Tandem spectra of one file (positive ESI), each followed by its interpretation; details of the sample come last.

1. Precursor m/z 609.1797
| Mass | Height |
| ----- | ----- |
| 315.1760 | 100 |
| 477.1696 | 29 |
Ion formula probably C28H33O15+. This scan alone may not settle the call. Observed at 49.9 min. Energy setting: 35.

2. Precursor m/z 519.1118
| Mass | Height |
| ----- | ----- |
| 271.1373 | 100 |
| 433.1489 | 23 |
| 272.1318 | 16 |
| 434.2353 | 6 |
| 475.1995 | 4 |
Ion formula probably C24H23O13+. This scan alone may not settle the call. Observed at 50.0 min. Energy setting: 35.

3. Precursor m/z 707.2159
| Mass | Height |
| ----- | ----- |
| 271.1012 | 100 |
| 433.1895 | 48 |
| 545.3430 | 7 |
Ion formula probably C33H39O17+. This scan alone may not settle the call. Observed at 50.3 min. Energy setting: 35.
Assigned peaks: 271.1012 C9H19O9+

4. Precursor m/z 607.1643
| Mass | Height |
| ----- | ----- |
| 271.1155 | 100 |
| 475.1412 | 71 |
Ion formula probably C28H31O15+. This scan alone may not settle the call. Observed at 51.7 min. Energy setting: 35.

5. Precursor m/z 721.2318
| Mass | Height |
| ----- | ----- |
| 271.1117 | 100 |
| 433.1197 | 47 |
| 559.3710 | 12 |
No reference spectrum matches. Candidate ion formulas, none certain: C32H42NaO17+ (81% of fragment height); C34H41O17+ (76% of fragment height). Observed at 52.0 min. Energy setting: 35.

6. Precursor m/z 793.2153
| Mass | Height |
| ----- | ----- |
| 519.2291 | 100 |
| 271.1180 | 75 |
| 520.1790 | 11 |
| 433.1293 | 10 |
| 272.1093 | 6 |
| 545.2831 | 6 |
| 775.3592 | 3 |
Ion formula probably C34H42NaO20+. Observed at 52.4 min. Energy setting: 35.

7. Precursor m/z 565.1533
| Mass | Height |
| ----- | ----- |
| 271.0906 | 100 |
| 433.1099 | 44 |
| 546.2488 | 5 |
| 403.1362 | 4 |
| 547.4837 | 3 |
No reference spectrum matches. Candidate ion formulas, none certain: C21H29N2O16+ (64% of fragment height). Neutral losses: C5H8O4 to 433.1099. Observed at 54.3 min. Energy setting: 35.

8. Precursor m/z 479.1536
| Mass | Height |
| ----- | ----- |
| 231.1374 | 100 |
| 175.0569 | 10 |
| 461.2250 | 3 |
Ion formula probably C23H27O11+. This scan alone may not settle the call. Observed at 56.3 min. Energy setting: 35.
Assigned peaks: 231.1374 C15H19O2+

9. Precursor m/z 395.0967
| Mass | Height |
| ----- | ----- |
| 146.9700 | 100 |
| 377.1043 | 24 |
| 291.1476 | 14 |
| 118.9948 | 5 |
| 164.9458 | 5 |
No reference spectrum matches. Candidate ion formulas, none certain: C12H20N4O9P+ (50% of fragment height). Observed at 56.4 min. Energy setting: 35.

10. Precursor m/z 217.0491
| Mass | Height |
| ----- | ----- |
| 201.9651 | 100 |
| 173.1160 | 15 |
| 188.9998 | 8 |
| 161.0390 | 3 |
Ion formula probably C12H9O4+. This scan alone may not settle the call. Much of the strong signal is not assigned to this ion. Observed at 71.5 min. Energy setting: 35.

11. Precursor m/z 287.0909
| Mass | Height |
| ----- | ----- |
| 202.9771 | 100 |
Ion formula probably C16H15O5+. This scan alone may not settle the call. Much of the strong signal is not assigned to this ion. Observed at 75.2 min. Energy setting: 35.

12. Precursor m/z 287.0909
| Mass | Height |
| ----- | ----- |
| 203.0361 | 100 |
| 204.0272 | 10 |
Ion formula probably C16H15O5+. This scan alone may not settle the call. Much of the strong signal is not assigned to this ion. Observed at 75.3 min. Energy setting: 35.

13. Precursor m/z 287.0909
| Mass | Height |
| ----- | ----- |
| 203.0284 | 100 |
Ion formula probably C16H15O5+. This scan alone may not settle the call. Much of the strong signal is not assigned to this ion. Observed at 75.6 min. Energy setting: 35.

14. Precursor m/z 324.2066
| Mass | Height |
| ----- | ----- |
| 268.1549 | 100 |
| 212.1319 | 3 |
Ion formula probably C20H26N3O+. This scan alone may not settle the call. Observed at 80.2 min. Energy setting: 35.

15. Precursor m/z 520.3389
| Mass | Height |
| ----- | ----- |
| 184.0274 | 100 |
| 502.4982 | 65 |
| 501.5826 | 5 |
Ion formula probably C26H51NO7P+. This scan alone may not settle the call. The spectrum may be mixed. Observed at 81.3 min. Energy setting: 35.

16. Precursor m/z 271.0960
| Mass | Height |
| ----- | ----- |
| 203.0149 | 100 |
Ion formula probably C16H15O4+. This scan alone may not settle the call. Much of the strong signal is not assigned to this ion. Observed at 82.5 min. Energy setting: 35.

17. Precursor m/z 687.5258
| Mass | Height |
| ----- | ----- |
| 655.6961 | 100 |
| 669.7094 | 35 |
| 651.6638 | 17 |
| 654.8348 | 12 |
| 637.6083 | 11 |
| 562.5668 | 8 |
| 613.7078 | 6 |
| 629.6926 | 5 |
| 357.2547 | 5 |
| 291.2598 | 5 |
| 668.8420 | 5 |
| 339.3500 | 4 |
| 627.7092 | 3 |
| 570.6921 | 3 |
Likely inorganic or metal-containing ion. Observed at 82.8 min. Energy setting: 35.

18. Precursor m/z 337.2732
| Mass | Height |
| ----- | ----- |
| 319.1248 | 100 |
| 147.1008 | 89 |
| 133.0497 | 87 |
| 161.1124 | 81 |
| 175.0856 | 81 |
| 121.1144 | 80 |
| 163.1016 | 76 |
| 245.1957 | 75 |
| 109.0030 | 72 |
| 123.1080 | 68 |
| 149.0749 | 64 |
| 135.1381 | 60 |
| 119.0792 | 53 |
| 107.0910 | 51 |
Ion formula probably C21H37O3+. Much of the strong signal is not assigned to this ion. Observed at 84.3 min. Energy setting: 35.

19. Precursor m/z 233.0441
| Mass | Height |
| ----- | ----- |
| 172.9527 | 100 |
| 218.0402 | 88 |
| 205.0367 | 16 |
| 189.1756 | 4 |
Likely inorganic or metal-containing ion. This scan alone may not settle the call. Observed at 86.1 min. Energy setting: 35.

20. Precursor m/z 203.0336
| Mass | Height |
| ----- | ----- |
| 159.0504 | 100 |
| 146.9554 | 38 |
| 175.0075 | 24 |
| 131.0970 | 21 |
Composition C11H7O4+; not identified further. This scan alone may not settle the call. Much of the strong signal is not assigned to this ion. Observed at 86.9 min. Energy setting: 35.

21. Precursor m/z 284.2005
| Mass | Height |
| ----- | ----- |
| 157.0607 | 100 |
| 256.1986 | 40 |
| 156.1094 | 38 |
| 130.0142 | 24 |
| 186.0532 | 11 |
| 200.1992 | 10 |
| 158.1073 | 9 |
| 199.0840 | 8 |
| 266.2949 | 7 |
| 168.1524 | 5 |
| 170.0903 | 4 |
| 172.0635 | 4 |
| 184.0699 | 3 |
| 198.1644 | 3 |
Ion formula probably C19H26NO+. This spectrum alone may not be enough to confirm it. Much of the strong signal is not assigned to this ion. Observed at 87.5 min. Energy setting: 35.

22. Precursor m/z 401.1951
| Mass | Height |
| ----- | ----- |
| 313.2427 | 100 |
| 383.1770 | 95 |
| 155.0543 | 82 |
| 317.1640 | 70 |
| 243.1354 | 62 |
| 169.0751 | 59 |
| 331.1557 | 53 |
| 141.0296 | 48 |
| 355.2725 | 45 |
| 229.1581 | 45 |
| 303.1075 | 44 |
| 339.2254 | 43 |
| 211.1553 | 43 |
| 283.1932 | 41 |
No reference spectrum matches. No formula scored well. Fragments with one fitting formula: 141.0296 C5H5N2O3+. Observed at 87.9 min. Energy setting: 35.

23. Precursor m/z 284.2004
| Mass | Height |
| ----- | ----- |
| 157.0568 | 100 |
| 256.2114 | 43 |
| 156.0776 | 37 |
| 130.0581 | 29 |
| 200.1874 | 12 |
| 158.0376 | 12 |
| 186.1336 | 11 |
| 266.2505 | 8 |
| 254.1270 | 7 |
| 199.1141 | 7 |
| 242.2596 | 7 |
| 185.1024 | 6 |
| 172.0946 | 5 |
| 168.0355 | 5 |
Ion formula probably C19H26NO+. This scan alone may not settle the call. Much of the strong signal is not assigned to this ion. Observed at 88.3 min. Energy setting: 35.

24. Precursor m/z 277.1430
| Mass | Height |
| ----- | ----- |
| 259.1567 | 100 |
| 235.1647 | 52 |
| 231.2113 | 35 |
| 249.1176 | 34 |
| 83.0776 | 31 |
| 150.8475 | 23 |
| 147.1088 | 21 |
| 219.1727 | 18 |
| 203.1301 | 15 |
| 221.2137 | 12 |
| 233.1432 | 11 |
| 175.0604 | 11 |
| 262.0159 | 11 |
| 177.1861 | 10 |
Ion formula probably C16H21O4+. This spectrum alone may not be enough to confirm it. Much of the strong signal is not assigned to this ion. Observed at 88.8 min. Energy setting: 35.

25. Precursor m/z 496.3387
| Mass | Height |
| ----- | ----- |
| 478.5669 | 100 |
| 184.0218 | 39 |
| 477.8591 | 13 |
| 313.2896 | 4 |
Ion formula probably C24H51NO7P+. This scan alone may not settle the call. Much of the strong signal is not assigned to this ion. Observed at 89.8 min. Energy setting: 35.

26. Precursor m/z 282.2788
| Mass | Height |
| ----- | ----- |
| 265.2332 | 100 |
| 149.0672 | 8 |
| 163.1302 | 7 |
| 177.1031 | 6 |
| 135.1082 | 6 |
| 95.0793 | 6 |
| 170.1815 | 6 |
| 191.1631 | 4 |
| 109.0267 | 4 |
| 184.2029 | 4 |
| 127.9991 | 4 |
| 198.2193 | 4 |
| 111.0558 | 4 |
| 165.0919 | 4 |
Ion formula probably C18H36NO+. Much of the strong signal is not assigned to this ion. Observed at 91.0 min. Energy setting: 35.

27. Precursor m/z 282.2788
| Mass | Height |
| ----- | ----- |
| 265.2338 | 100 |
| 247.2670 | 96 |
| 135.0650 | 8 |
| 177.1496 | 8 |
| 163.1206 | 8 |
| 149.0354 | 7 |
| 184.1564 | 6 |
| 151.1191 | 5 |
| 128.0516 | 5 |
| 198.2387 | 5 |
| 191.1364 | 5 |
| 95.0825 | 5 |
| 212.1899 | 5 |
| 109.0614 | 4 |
Ion formula probably C18H36NO+. Much of the strong signal is not assigned to this ion. Observed at 91.9 min. Energy setting: 35.

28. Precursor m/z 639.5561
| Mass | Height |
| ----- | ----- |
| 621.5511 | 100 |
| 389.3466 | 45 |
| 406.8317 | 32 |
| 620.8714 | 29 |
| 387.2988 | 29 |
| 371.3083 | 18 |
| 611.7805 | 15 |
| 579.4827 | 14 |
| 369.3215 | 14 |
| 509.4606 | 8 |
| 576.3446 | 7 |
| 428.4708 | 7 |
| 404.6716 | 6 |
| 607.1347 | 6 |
Ion formula probably C39H75O6+. This scan alone may not settle the call. Much of the strong signal is not assigned to this ion. Observed at 92.5 min. Energy setting: 35.

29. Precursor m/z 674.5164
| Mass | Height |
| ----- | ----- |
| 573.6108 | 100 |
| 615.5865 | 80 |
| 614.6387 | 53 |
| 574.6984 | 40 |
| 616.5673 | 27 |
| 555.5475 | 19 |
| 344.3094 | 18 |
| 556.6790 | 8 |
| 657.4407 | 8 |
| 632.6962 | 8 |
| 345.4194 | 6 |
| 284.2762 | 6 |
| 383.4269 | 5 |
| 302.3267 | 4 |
Likely inorganic or metal-containing ion. Observed at 92.6 min. Energy setting: 35.

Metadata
Listed for the study as a whole: Petroselinum crispum, blank sample
Acquired on: LTQ-FT (Thermo Fisher Scientific)
Sample metadata: organism: Petroselinum crispum; cultivar: Paramount; tissue: root; treatment: cultivation shelf grown, 15N labeled
Data set: LC-MS analysis of parsley
